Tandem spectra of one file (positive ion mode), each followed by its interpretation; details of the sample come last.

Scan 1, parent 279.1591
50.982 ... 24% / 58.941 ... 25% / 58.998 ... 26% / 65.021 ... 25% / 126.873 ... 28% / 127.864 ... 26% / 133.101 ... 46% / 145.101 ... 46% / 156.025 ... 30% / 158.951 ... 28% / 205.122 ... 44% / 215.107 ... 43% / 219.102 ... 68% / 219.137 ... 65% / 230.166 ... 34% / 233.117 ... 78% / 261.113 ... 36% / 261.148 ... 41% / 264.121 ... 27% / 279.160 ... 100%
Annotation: Best ion formula, uncertain: C16H23O4+. It comes off at 15.2 min.

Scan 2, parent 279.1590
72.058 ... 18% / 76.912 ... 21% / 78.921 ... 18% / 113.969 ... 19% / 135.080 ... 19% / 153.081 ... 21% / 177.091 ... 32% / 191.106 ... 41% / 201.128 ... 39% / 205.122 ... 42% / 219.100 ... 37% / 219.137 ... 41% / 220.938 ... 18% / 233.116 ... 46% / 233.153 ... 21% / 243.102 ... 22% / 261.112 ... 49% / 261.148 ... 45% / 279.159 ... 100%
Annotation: Ion formula C16H23O4+; adduct and structure open. It comes off at 15.3 min.
Peaks:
  135.080 C9H11O+
  177.091 C11H13O2+
  191.106 C12H15O2+
  205.122 C13H17O2+
  219.100 C13H15O3+
  219.137 C14H19O2+
  233.116 C14H17O3+
  233.153 C15H21O2+
  261.148 C16H21O3+
  279.159 precursor

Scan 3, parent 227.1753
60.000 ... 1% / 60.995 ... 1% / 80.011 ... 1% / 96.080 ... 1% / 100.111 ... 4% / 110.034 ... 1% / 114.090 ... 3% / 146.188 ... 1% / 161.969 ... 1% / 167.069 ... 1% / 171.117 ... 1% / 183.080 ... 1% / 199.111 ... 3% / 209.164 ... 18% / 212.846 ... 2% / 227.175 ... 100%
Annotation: Ion C12H23N2O2+, likely [M+H]+ of C12H22N2O2; structure open. This scan alone may not settle the call. It comes off at 15.3 min.
Peaks:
  96.080 C6H10N+
  100.111 C6H14N+
  114.090 C6H12NO+
  209.164 C12H21N2O+
  227.175 precursor

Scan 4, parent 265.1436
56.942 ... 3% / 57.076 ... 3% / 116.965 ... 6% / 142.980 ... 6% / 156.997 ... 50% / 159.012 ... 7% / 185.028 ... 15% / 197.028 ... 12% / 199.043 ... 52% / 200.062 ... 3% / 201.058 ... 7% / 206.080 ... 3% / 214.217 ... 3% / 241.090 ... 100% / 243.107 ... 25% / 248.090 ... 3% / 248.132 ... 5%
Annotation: Ion formula C15H21O4+; adduct and structure open. This scan alone may not settle the call. Some main peaks are unassigned, so the spectrum may be mixed. It comes off at 15.4 min.

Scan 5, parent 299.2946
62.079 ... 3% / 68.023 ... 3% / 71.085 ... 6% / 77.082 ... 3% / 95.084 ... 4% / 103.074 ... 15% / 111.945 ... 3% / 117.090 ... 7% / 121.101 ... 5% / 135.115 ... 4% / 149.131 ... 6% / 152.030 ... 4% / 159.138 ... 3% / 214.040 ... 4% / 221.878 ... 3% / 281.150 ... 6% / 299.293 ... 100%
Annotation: Best ion formula, uncertain: C19H39O2+. It comes off at 15.4 min.
Structure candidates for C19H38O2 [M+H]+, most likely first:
  Methyl stearate, CCCCCCCCCCCCCCCCCC(=O)OC, p=36%
  other, p=64%
Peaks:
  71.085 C5H11+
  95.084 C7H11+
  103.074 C5H11O2+
  117.090 C6H13O2+
  121.101 C9H13+
  135.115 C10H15+
  149.131 C11H17+
  159.138 C9H19O2+
  299.293 precursor

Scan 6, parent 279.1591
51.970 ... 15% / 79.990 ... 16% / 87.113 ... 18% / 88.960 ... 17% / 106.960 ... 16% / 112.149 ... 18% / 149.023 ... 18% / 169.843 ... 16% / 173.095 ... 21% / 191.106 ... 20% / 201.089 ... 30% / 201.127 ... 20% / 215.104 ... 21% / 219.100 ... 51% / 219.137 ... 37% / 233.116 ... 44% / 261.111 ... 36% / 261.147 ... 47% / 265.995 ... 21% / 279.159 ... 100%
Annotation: Ion formula C16H23O4+; adduct and structure open. It comes off at 15.4 min.

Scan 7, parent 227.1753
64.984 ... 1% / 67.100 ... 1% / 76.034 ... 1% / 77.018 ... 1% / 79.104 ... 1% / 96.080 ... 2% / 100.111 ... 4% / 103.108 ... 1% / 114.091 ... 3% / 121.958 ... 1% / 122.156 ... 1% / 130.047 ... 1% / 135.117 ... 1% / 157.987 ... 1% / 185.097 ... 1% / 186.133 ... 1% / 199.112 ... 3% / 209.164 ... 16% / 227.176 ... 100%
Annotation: Ion formula C12H23N2O2+; adduct and structure open. This scan alone may not settle the call. It comes off at 15.5 min.
Peaks:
  96.080 C6H10N+
  100.111 C6H14N+
  114.091 C6H12NO+
  135.117 C10H15+
  209.164 C12H21N2O+
  227.176 precursor

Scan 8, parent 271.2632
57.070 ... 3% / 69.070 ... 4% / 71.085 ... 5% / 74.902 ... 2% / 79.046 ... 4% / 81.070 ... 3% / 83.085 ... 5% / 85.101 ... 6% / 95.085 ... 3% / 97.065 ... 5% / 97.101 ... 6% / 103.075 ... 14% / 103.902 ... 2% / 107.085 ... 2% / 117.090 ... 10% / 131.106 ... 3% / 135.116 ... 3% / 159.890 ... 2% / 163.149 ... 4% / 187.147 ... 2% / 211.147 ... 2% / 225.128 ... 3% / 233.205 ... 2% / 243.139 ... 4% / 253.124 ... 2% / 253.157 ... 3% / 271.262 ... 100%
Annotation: Ion C17H35O2+, likely [M+H]+ of C17H34O2; structure open. It comes off at 15.6 min.
Structure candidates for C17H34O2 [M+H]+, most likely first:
  Methyl hexadecanoate, CCCCCCCCCCCCCCCC(=O)OC, p=27%
  other, p=73%
Peaks:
  57.070 C4H9+
  69.070 C5H9+
  71.085 C5H11+
  81.070 C6H9+
  83.085 C6H11+
  85.101 C6H13+
  95.085 C7H11+
  97.065 C6H9O+
  97.101 C7H13+
  103.075 C5H11O2+
  107.085 C8H11+
  117.090 C6H13O2+
  131.106 C7H15O2+
  135.116 C10H15+
  271.262 precursor

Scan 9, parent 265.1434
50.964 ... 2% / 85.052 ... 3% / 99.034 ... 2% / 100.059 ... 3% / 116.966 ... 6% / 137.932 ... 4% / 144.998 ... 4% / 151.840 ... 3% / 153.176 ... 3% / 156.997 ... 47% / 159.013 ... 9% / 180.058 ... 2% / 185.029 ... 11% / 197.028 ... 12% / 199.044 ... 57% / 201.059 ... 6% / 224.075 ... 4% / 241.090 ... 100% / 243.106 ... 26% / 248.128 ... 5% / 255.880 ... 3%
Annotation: Ion formula C15H21O4+; adduct and structure open. This scan alone may not settle the call. Some main peaks are unassigned, so the spectrum may be mixed. It comes off at 15.6 min.

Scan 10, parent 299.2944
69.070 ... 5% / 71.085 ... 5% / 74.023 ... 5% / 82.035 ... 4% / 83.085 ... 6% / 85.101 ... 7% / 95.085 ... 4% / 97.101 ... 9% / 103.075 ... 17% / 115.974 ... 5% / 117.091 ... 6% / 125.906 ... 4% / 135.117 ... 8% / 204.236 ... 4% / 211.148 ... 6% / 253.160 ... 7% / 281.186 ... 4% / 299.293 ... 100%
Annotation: [M+H]+ of C19H38O2; a weak lead is Methyl stearate, CCCCCCCCCCCCCCCCCC(=O)OC or something close to it. Likely class: Fatty Acyls. It comes off at 15.6 min.
Structure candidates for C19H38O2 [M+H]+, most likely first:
  Methyl stearate, CCCCCCCCCCCCCCCCCC(=O)OC, p=36%
  other, p=64%
Peaks:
  69.070 C5H9+
  71.085 C5H11+
  83.085 C6H11+
  85.101 C6H13+
  95.085 C7H11+
  97.101 C7H13+
  103.075 C5H11O2+
  117.091 C6H13O2+
  135.117 C10H15+
  299.293 precursor

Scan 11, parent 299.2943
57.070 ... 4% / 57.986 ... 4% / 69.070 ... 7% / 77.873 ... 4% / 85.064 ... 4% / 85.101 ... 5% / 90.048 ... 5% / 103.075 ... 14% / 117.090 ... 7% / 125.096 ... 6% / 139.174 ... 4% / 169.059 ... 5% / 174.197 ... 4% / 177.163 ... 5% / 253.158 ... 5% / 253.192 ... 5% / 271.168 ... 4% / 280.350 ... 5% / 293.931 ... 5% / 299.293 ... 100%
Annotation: Ion C19H39O2+, likely [M+H]+ of C19H38O2; structure open. It comes off at 15.6 min.

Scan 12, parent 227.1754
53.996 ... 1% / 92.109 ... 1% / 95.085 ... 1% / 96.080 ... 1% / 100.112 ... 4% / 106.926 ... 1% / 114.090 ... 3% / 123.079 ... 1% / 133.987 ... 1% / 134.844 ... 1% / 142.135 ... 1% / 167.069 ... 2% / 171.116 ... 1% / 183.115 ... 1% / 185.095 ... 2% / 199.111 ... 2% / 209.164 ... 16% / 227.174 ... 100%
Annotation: Ion C12H23N2O2+, likely [M+H]+ of C12H22N2O2; structure open. It comes off at 15.7 min.
Peaks:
  95.085 C7H11+
  96.080 C6H10N+
  100.112 C6H14N+
  114.090 C6H12NO+
  209.164 C12H21N2O+
  227.174 precursor

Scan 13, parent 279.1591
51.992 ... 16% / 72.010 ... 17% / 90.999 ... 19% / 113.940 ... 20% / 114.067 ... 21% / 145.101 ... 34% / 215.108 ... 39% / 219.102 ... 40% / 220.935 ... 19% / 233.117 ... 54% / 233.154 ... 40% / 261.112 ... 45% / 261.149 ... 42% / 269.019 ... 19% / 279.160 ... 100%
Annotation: Best ion formula, uncertain: C16H23O4+. It comes off at 15.7 min.

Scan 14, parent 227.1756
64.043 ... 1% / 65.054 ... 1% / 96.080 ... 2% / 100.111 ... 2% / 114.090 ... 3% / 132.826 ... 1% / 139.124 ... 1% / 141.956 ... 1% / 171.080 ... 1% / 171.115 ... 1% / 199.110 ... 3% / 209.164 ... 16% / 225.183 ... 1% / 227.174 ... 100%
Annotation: Ion formula C12H23N2O2+; adduct and structure open. This scan alone may not settle the call. It comes off at 15.7 min.
Peaks:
  96.080 C6H10N+
  100.111 C6H14N+
  114.090 C6H12NO+
  209.164 C12H21N2O+
  227.174 precursor

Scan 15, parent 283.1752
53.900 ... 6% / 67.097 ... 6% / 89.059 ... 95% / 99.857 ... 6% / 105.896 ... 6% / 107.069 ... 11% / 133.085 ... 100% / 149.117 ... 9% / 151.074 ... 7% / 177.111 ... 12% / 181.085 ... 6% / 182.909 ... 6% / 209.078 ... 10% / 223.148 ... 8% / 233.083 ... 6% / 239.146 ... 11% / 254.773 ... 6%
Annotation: Low-mass fragments fit 149.117 C7H17O3+, 133.085 C6H13O3+, 89.059 C4H9O2+. Possible markers: 133.085 (polyethylene glycol unit), 89.059 (polyethylene glycol unit). Formula candidates: C12H27O7+ (score 0.43, explains 41%). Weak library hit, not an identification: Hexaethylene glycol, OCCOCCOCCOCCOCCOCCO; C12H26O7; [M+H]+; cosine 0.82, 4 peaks. It comes off at 15.8 min.

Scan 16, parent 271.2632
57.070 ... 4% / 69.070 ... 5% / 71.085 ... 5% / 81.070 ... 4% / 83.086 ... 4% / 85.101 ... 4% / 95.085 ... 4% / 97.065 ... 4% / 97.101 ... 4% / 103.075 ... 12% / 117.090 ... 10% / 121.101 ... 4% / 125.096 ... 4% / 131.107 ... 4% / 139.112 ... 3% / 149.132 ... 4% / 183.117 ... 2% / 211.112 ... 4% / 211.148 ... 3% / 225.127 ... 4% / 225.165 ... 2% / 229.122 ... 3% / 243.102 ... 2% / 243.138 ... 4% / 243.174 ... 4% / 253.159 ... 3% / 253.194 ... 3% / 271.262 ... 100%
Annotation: [M+H]+ of C17H34O2; probably Methyl hexadecanoate, CCCCCCCCCCCCCCCC(=O)OC or a near isomer. It comes off at 15.8 min.
Structure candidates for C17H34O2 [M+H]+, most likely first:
  Methyl hexadecanoate, CCCCCCCCCCCCCCCC(=O)OC, p=27%
  other, p=73%
Peaks:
  57.070 C4H9+
  69.070 C5H9+
  71.085 C5H11+
  81.070 C6H9+
  83.086 C6H11+
  85.101 C6H13+
  95.085 C7H11+
  97.065 C6H9O+
  97.101 C7H13+
  103.075 C5H11O2+
  117.090 C6H13O2+
  121.101 C9H13+
  125.096 C8H13O+
  131.107 C7H15O2+
  139.112 C9H15O+
  149.132 C11H17+
  271.262 precursor

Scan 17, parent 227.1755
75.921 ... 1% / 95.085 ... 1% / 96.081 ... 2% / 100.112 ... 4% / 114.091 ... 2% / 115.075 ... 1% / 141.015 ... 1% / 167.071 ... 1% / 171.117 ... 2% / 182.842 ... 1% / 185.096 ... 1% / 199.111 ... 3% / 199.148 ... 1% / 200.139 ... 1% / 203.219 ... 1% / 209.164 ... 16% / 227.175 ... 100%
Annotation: Ion C12H23N2O2+, likely [M+H]+ of C12H22N2O2; structure open. It comes off at 15.9 min.
Structure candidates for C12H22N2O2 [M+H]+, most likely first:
  1,8-diazacyclotetradeca-7,14-diene-7,14-diol, OC1=NCCCCCC(O)=NCCCCC1, p=42%
  1,8-diazacyclotetradecane-2,7-dione, O=C1CCCCC(=O)NCCCCCCN1, p=11%
  6-(3,4,5,6-tetrahydro-2H-azepin-7-ylamino)hexanoic acid, O=C(O)CCCCCNC1=NCCCCC1, p=6%
  other, p=41%
Peaks:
  96.081 C6H10N+
  100.112 C6H14N+
  114.091 C6H12NO+
  115.075 C6H11O2+
  209.164 C12H21N2O+
  227.175 precursor

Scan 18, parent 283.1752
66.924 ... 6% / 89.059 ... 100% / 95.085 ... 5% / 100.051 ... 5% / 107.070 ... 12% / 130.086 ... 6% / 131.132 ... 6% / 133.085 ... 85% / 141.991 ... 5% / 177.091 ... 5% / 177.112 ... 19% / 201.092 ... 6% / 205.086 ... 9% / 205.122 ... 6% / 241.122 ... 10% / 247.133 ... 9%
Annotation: Formula candidates: C12H27O7+ (score 0.62, explains 43%). Top candidate: [M+H]+ of C12H26O7. Under C12H27O7+: fragments: 177.112 C8H17O4+, 133.085 C6H13O3+, 107.070 C4H11O3+, 95.085 C7H11+, 89.059 C4H9O2+. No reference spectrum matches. It comes off at 15.9 min.

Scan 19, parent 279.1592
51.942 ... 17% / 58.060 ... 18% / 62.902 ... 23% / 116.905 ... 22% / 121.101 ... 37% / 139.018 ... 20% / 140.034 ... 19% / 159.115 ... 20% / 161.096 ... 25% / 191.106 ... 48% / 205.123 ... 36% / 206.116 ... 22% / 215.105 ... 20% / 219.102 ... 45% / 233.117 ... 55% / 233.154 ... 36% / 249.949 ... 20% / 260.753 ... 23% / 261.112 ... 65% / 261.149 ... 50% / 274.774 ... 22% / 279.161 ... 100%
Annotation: Ion formula C16H23O4+; adduct and structure open. This scan alone may not settle the call. It comes off at 15.9 min.

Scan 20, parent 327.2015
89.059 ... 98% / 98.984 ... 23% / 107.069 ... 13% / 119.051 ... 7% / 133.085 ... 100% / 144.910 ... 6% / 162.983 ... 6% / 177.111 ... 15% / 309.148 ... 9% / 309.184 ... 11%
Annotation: [M+H]+ of C14H30O8; probably heptaethylene glycol, OCCOCCOCCOCCOCCOCCOCCO or a near isomer. It comes off at 16.0 min.
Structure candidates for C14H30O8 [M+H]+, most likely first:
  heptaethylene glycol, OCCOCCOCCOCCOCCOCCOCCO, p=46%
  other, p=54%
Peaks:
  89.059 C4H9O2+
  107.069 C4H11O3+
  133.085 C6H13O3+
  177.111 C8H17O4+

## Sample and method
Source given for the study: environmental samples
Mass spectrometer: LTQ Orbitrap Elite
Preparation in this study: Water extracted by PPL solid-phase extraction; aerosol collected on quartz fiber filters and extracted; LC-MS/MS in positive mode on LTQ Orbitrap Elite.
Site: Imperial Beach
Extract: PPL solid-phase extraction
Material: seawater or river water
Setting: pier ocean water
Latitude and longitude as deposited: 32.58 N, 117.14 W
Method: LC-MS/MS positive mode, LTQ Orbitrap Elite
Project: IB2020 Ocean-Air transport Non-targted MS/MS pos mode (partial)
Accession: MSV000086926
